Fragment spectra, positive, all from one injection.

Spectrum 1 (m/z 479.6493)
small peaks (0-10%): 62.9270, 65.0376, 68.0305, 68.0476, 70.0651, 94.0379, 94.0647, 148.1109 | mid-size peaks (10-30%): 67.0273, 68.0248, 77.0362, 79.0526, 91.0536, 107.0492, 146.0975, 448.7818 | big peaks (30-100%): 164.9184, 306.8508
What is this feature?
Likely inorganic or metal-containing ion. A better scan would help confirm this. (p = 0.78). RT 0.9 min.

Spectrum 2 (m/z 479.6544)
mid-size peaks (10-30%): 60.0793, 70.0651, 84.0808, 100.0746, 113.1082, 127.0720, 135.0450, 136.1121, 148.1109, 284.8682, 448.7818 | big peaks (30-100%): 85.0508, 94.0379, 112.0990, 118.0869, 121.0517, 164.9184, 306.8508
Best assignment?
Likely inorganic or metal-containing ion. A better scan would help confirm this. (p = 0.78). RT 0.9 min.

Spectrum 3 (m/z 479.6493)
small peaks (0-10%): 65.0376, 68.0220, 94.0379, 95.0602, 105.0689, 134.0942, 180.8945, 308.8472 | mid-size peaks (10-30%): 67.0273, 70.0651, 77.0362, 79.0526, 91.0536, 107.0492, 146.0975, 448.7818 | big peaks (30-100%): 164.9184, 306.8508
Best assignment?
Likely inorganic or metal-containing ion. A better scan would help confirm this. (p = 0.78). RT 1.0 min.

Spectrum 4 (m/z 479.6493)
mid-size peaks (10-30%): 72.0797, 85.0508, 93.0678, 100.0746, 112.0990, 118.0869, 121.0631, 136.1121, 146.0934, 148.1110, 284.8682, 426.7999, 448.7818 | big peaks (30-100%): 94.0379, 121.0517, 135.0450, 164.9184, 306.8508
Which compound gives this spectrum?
Likely inorganic or metal-containing ion. A better scan would help confirm this. (p = 0.78). RT 1.0 min.

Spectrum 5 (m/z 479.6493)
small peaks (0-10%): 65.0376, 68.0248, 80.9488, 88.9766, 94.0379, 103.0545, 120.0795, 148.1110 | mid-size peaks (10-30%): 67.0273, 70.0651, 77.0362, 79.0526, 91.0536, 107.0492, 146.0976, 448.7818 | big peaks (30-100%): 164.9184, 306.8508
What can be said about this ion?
Likely inorganic or metal-containing ion. A better scan would help confirm this. (p = 0.78). RT 1.0 min.

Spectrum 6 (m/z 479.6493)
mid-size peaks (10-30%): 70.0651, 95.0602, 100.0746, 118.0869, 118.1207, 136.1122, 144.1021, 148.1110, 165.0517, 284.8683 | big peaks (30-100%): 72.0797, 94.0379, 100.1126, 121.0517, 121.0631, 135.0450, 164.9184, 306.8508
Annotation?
Likely inorganic or metal-containing ion. A better scan would help confirm this. (p = 0.78). RT 1.0 min.

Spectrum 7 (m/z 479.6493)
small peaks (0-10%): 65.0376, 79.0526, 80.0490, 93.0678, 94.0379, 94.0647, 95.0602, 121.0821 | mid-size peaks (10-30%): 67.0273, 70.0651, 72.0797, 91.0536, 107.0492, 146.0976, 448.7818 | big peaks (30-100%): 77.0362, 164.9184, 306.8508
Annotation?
Likely inorganic or metal-containing ion. A better scan would help confirm this. (p = 0.78). RT 1.0 min.

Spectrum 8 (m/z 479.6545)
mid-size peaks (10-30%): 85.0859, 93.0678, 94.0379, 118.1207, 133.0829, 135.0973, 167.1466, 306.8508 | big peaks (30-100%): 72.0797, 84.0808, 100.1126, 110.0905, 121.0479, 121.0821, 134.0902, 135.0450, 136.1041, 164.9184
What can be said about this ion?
Likely inorganic or metal-containing ion. A better scan would help confirm this. (p = 0.78). RT 1.0 min.

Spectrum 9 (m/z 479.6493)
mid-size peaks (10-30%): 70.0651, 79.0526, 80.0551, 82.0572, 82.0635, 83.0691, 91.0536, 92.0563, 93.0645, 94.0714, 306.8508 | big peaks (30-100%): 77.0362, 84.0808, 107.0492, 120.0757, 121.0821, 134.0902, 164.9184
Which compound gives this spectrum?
Likely inorganic or metal-containing ion. A better scan would help confirm this. (p = 0.78). RT 1.0 min.

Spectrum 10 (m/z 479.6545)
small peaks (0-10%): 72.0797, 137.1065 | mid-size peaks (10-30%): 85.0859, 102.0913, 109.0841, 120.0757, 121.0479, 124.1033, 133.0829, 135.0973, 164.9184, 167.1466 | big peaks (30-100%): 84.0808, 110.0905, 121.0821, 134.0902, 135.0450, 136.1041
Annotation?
Likely inorganic or metal-containing ion. A better scan would help confirm this. (p = 0.78). RT 1.0 min.

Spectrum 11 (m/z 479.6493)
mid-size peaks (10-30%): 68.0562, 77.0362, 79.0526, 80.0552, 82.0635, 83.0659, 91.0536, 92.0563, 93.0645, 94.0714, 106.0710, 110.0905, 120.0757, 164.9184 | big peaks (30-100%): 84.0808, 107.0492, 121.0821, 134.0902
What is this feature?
Likely inorganic or metal-containing ion. A better scan would help confirm this. (p = 0.78). RT 1.0 min.

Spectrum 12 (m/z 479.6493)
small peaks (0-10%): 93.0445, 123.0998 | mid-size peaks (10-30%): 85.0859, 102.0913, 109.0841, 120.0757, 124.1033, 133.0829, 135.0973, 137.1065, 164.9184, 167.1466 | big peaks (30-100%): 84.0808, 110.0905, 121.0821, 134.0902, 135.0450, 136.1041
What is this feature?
Likely inorganic or metal-containing ion. A better scan would help confirm this. (p = 0.78). RT 1.0 min.

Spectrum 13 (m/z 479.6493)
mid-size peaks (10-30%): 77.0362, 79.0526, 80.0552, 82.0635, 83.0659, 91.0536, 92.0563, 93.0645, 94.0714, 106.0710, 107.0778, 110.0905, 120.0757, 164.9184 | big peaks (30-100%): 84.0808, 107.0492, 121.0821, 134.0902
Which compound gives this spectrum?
Likely inorganic or metal-containing ion. A better scan would help confirm this. (p = 0.78). RT 1.0 min.

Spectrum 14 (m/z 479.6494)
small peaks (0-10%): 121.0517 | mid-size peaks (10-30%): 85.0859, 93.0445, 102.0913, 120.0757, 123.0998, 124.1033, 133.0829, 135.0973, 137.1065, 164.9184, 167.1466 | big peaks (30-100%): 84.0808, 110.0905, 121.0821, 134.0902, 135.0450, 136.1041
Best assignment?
Likely inorganic or metal-containing ion. A better scan would help confirm this. (p = 0.78). RT 1.0 min.

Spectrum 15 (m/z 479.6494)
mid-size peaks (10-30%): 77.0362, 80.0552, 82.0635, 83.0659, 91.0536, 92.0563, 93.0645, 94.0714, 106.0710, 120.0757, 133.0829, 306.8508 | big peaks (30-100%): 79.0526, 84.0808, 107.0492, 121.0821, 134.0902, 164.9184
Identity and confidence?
Likely inorganic or metal-containing ion. A better scan would help confirm this. (p = 0.78). RT 1.0 min.

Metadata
Method: in-house method, reversed-phase LC-HRMS
Run type: blank
Accession: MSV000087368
